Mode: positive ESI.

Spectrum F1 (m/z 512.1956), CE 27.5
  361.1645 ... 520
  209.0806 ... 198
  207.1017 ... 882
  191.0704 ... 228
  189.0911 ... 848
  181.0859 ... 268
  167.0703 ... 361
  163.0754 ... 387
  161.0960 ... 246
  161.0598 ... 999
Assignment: Ranked ion formulas (unconfirmed): C24H34NO9S+, score 0.74. If C24H34NO9S+: assigned ions: 361.1645 C20H25O6+, 207.1017 C12H15O3+, 189.0911 C12H13O2+, 167.0703 C9H11O3+, 163.0754 C10H11O2+, 161.0598 C10H9O2+.

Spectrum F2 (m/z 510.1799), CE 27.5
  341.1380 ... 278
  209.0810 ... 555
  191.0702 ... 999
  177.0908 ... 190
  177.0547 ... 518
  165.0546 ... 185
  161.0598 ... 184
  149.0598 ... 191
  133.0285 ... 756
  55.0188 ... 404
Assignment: Ranked ion formulas (unconfirmed): C24H32NO9S+, score 0.70. If C24H32NO9S+: peaks explained: 209.0810 C11H13O4+, 191.0702 C11H11O3+, 177.0547 C10H9O3+, 133.0285 C8H5O2+.

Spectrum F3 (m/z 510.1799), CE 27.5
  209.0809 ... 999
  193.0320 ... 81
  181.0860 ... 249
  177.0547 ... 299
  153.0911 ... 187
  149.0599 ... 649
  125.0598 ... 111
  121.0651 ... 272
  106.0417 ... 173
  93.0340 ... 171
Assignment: Ranked ion formulas (unconfirmed): C18H33NNaO14+, score 0.60; C24H32NO9S+, score 0.39. Top candidate: [M+Na]+ of C18H33NO14. If C18H33NNaO14+: assigned ions: 209.0809 C11H13O4+, 149.0599 C9H9O2+.

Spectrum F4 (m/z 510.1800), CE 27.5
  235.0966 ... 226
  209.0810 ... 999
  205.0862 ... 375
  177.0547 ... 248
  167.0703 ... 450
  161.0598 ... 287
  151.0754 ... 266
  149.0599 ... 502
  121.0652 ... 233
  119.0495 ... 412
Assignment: Ion formula probably C24H32NO9S+.

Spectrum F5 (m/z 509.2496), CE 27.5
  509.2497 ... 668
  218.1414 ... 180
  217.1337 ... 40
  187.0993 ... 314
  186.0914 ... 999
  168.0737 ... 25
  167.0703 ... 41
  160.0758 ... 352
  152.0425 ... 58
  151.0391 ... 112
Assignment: Ranked ion formulas (unconfirmed): C25H37N2O9+, score 0.54. If C25H37N2O9+: main product ions: 186.0914 C12H12NO+, 167.0703 C9H11O3+, 160.0758 C10H10NO+, 151.0391 C8H7O3+.

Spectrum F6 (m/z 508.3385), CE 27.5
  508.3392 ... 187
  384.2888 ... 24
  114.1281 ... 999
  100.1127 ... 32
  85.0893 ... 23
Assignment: Ranked ion formulas (unconfirmed): C27H46N3O6+, score 0.63; C25H51NO7P+, score 0.35. Top candidate: [M+H]+ of C27H45N3O6. Low-mass fragments fit 114.1281 C7H16N+.

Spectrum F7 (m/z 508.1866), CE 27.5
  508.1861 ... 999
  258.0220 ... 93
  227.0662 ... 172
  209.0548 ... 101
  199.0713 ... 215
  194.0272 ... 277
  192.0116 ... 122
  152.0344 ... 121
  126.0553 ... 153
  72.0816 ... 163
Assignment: Low-mass fragments fit 126.0553 C6H8NO2+.

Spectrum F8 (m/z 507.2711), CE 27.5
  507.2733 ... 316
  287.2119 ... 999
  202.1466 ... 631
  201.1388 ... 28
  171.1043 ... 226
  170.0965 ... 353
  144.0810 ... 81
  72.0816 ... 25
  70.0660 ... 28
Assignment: Ranked ion formulas (unconfirmed): C26H39N2O8+, score 0.15. Low-mass fragments fit 170.0965 C12H12N+, 144.0810 C10H10N+.

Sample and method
Organism listed for the study: Selaginella moellendorffii
MS platform: Q Exactive
Data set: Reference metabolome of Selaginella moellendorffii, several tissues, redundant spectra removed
